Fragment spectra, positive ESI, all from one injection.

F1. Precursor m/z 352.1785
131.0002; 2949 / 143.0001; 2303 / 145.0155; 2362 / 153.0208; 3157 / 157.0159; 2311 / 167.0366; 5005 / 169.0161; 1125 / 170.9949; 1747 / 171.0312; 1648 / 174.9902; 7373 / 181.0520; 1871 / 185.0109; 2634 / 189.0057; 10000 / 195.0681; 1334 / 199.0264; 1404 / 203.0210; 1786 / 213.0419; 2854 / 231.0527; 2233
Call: Likely metal adduct ion. RT = 7.2 min

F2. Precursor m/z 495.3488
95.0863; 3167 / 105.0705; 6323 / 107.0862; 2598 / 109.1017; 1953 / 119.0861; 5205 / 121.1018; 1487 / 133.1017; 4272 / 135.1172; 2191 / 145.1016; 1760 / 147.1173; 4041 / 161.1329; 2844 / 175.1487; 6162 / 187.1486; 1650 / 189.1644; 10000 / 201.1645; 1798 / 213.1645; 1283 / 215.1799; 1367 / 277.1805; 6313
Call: Low-mass fragments fit 161.1329 C12H17+, 147.1173 C11H15+, 145.1016 C11H13+, 119.0861 C9H11+, 109.1017 C8H13+, 107.0862 C8H11+, 105.0705 C8H9+, 95.0863 C7H11+. RT = 7.3 min

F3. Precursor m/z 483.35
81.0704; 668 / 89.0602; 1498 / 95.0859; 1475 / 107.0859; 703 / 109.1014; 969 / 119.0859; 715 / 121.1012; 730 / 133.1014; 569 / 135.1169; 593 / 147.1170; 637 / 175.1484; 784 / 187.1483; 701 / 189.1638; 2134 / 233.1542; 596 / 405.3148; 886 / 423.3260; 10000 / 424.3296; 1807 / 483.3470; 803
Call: Low-mass fragments fit 147.1170 C11H15+, 119.0859 C9H11+, 109.1014 C8H13+, 107.0859 C8H11+, 95.0859 C7H11+, 89.0602 C4H9O2+, 81.0704 C6H9+. RT = 7.2 min

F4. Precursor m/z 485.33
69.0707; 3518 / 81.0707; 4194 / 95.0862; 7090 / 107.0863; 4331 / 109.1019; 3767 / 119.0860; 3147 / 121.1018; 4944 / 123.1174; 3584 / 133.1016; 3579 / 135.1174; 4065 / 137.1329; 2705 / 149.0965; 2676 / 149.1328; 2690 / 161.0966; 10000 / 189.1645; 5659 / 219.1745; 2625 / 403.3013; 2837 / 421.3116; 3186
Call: Low-mass fragments fit 149.1328 C11H17+, 149.0965 C10H13O+, 137.1329 C10H17+, 123.1174 C9H15+, 119.0860 C9H11+, 109.1019 C8H13+, 107.0863 C8H11+, 95.0862 C7H11+, 81.0707 C6H9+, 69.0707 C5H9+. RT = 7.3 min

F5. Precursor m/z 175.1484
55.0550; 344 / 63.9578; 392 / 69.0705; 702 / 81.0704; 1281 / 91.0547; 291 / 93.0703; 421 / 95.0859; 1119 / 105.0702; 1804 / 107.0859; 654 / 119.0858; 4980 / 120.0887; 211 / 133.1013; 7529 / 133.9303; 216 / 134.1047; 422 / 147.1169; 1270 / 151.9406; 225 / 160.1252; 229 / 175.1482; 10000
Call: Low-mass fragments fit 147.1169 C11H15+, 119.0858 C9H11+, 107.0859 C8H11+, 105.0702 C8H9+, 95.0859 C7H11+, 93.0703 C7H9+, 81.0704 C6H9+, 69.0705 C5H9+. RT = 7.2 min

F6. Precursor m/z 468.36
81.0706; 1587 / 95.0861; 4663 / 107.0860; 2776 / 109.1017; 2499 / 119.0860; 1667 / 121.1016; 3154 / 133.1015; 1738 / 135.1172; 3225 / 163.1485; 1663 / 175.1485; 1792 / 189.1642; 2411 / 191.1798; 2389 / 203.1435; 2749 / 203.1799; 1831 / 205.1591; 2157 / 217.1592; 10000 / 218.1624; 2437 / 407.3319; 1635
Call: Low-mass fragments fit 163.1485 C12H19+, 119.0860 C9H11+, 109.1017 C8H13+, 107.0860 C8H11+, 95.0861 C7H11+, 81.0706 C6H9+. RT = 7.2 min

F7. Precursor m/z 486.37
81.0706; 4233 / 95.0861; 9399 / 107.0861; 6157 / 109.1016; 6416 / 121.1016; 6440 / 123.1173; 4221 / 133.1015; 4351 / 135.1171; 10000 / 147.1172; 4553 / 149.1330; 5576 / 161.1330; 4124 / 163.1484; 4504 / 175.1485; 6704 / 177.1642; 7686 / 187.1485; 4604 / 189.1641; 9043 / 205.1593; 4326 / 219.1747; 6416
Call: Low-mass fragments fit 163.1484 C12H19+, 161.1330 C12H17+, 149.1330 C11H17+, 147.1172 C11H15+, 123.1173 C9H15+, 109.1016 C8H13+, 107.0861 C8H11+, 95.0861 C7H11+, 81.0706 C6H9+. RT = 7.2 min

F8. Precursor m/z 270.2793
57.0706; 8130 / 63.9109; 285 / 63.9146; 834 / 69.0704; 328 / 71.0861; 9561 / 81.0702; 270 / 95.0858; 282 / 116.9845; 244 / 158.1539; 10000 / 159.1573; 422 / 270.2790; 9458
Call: Low-mass fragments fit 71.0861 C5H11+, 57.0706 C4H9+. RT = 7.2 min

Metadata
Organism: Euphorbiaceae
Acquired on: Q-Exactive Plus
Preparation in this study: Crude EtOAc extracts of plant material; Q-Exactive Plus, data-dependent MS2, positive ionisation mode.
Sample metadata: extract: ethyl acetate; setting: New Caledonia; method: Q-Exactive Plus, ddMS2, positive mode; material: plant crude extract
Dataset: New Caledonian Euphorbiaceae part1
